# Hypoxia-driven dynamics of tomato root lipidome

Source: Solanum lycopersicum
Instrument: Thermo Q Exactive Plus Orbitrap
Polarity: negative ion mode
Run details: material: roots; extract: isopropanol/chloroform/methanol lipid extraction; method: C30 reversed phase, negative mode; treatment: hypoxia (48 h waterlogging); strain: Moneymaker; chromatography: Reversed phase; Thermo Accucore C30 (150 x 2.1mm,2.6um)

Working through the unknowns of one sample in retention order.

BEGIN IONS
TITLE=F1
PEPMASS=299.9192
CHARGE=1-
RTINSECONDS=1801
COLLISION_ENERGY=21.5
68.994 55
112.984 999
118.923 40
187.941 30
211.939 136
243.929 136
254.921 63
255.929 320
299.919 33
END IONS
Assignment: Reads as inorganic or metal-containing ion.

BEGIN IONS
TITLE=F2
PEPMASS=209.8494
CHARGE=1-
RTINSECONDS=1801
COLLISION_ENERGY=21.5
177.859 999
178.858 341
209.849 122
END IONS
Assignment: Reads as inorganic or metal-containing ion.

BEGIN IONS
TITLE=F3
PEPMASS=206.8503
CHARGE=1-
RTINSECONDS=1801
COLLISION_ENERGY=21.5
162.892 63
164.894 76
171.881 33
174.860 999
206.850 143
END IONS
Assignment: Reads as inorganic or metal-containing ion.

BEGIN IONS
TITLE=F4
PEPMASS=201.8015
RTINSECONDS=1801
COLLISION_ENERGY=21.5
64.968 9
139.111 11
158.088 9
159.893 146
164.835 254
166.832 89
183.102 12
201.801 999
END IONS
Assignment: Reads as inorganic or metal-containing ion.

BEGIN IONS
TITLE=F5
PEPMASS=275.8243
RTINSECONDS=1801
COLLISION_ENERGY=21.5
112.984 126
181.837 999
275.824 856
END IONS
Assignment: Reads as inorganic or metal-containing ion.

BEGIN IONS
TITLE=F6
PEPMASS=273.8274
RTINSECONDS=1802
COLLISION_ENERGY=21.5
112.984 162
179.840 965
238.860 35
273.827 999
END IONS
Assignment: Reads as inorganic or metal-containing ion. A better scan would help confirm this.

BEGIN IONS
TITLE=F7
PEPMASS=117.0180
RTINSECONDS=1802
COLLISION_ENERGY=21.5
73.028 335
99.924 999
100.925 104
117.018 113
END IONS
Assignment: Reads as inorganic or metal-containing ion. The spectrum may be mixed.

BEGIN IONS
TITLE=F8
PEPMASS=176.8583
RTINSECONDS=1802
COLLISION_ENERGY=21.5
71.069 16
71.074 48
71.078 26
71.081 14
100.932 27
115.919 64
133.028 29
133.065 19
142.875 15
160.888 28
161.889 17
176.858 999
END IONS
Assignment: Reads as inorganic or metal-containing ion. A better scan would help confirm this.
